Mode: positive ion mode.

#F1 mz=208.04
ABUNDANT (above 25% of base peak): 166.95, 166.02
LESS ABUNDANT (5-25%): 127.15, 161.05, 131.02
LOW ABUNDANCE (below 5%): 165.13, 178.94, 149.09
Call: Likely inorganic or metal-containing ion. This scan alone may not settle the call. Elutes at 22.6 min.

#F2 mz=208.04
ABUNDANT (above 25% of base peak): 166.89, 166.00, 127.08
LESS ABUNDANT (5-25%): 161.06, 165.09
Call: Likely inorganic or metal-containing ion. This scan alone may not settle the call. Elutes at 22.5 min.

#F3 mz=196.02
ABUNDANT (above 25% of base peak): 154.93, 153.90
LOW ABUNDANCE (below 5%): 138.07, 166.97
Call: Likely inorganic or metal-containing ion. This scan alone may not settle the call. Elutes at 22.5 min.

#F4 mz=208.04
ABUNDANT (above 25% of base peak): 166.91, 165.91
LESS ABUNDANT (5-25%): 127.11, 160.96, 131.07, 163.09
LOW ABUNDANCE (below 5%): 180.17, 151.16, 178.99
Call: Likely inorganic or metal-containing ion. Elutes at 22.6 min.

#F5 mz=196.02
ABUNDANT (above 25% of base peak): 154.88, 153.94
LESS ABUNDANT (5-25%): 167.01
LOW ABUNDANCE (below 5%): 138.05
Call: Likely inorganic or metal-containing ion. Elutes at 22.5 min.

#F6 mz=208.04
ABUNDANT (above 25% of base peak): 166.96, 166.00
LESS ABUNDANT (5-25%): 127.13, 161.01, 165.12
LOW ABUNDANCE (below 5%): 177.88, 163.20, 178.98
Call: Likely inorganic or metal-containing ion. This scan alone may not settle the call. Elutes at 22.5 min.

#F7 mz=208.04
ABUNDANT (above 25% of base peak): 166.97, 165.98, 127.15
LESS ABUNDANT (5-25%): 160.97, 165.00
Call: Likely inorganic or metal-containing ion. This scan alone may not settle the call. Elutes at 22.4 min.

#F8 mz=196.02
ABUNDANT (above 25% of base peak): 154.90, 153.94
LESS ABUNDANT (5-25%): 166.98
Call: Likely inorganic or metal-containing ion. Elutes at 22.4 min.

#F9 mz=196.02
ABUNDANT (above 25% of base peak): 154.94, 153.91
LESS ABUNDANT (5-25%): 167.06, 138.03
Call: Likely inorganic or metal-containing ion. Elutes at 22.5 min.

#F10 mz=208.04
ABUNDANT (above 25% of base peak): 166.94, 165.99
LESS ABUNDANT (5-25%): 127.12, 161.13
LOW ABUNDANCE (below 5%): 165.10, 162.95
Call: Likely inorganic or metal-containing ion. This scan alone may not settle the call. Elutes at 22.5 min.

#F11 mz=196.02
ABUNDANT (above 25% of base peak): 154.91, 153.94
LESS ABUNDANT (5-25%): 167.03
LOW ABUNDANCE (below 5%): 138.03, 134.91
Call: Likely inorganic or metal-containing ion. This scan alone may not settle the call. Elutes at 22.6 min.

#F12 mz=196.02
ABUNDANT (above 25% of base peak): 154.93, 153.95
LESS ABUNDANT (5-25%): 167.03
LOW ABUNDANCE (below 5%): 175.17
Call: Likely inorganic or metal-containing ion. This scan alone may not settle the call. Elutes at 22.4 min.

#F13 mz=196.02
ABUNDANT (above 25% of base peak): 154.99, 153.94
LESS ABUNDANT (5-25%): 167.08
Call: Likely inorganic or metal-containing ion. This scan alone may not settle the call. Elutes at 22.6 min.

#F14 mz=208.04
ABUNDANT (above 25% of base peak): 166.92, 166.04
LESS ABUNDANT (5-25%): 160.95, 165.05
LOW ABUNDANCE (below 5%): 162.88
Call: Likely inorganic or metal-containing ion. This scan alone may not settle the call. Elutes at 22.5 min.

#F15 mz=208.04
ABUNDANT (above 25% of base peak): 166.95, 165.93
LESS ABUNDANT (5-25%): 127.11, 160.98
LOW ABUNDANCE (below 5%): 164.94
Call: Likely inorganic or metal-containing ion. This scan alone may not settle the call. Elutes at 22.5 min.

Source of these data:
Organism or sample type: Thalassiosira pseudonana
Acquired on: Thermo Scientific LTQ FT Ultra
Study design: The study characterizes dissolved organic matter produced by the diatom Thalassiosira pseudonana using untargeted metabolomics. It profiles both intracellular (endo) and extracellular (exo) metabolites.
Extract: 90:10 water:acetonitrile
Method: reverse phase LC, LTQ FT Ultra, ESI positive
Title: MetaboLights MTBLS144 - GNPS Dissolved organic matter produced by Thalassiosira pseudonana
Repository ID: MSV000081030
